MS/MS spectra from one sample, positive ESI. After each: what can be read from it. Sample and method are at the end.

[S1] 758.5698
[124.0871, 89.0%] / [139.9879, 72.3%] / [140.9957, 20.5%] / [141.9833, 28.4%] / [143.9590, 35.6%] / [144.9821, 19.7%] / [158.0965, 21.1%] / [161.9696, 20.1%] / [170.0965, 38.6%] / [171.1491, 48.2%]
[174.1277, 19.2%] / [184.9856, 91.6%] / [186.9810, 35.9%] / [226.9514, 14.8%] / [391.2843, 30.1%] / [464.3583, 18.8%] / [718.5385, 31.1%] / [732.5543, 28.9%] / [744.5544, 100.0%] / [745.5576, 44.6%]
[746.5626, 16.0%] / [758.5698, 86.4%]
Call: Composition C42H81NO8P+; not identified further. A better scan would help confirm this.

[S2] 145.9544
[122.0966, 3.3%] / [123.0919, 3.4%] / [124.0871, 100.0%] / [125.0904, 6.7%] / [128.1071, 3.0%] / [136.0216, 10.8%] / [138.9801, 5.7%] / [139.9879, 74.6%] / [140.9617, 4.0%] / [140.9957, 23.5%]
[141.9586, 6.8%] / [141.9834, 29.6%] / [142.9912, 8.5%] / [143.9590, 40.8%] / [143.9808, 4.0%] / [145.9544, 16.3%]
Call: Likely inorganic or metal-containing ion. A better scan would help confirm this. (p = 0.78).

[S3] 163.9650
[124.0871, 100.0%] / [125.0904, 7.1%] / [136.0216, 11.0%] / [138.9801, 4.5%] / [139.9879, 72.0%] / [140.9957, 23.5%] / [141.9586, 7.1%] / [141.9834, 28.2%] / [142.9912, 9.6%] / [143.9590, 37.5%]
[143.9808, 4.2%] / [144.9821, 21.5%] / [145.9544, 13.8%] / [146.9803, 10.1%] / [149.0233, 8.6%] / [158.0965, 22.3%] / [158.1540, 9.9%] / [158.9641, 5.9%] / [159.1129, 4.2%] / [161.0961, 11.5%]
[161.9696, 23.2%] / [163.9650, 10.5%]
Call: Mass differences fit H2O to 145.9544, HF to 143.9590.

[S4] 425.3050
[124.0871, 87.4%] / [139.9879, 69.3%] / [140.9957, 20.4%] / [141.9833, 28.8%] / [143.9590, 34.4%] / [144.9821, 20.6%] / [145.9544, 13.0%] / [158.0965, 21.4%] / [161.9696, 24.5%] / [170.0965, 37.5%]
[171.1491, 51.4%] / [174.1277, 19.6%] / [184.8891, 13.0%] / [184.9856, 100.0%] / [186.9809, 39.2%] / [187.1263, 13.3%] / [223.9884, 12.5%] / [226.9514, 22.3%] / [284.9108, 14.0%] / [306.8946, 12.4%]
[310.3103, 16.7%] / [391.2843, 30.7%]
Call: Composition C28H41O3+; not identified further. A better scan would help confirm this. Much of the strong signal is not assigned to this ion.

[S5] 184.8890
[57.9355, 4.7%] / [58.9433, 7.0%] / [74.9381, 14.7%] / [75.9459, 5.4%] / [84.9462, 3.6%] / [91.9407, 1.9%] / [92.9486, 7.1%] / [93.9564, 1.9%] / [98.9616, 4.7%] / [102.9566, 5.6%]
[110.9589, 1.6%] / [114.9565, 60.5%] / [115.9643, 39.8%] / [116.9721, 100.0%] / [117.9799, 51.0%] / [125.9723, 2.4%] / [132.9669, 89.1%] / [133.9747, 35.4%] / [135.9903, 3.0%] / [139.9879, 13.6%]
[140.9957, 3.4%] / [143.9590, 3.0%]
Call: Likely inorganic or metal-containing ion. (p = 0.80). Collision energy 30.

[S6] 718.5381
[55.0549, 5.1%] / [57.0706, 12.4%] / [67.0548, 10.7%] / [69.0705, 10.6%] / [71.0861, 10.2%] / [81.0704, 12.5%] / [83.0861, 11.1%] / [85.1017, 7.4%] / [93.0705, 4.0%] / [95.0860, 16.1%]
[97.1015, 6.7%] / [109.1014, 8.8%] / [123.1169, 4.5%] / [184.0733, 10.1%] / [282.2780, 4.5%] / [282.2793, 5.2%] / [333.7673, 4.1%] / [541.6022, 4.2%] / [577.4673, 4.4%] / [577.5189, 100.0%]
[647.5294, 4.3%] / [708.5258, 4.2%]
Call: Composition C39H77NO8P+; not identified further. Collision energy 30.

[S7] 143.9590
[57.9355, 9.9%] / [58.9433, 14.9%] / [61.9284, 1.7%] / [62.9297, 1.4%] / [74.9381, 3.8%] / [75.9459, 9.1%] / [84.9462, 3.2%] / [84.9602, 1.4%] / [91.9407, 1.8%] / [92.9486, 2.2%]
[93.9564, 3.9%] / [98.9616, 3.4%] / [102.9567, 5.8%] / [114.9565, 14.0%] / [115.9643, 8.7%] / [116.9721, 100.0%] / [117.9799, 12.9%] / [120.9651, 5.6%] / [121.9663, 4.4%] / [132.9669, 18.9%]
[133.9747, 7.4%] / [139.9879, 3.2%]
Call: Likely inorganic or metal-containing ion. (p = 0.80). Collision energy 30.

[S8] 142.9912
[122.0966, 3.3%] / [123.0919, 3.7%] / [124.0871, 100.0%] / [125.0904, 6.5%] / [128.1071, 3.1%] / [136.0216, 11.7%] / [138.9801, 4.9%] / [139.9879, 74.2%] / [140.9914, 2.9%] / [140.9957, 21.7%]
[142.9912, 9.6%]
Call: Likely inorganic or metal-containing ion. A better scan would help confirm this. (p = 0.78).
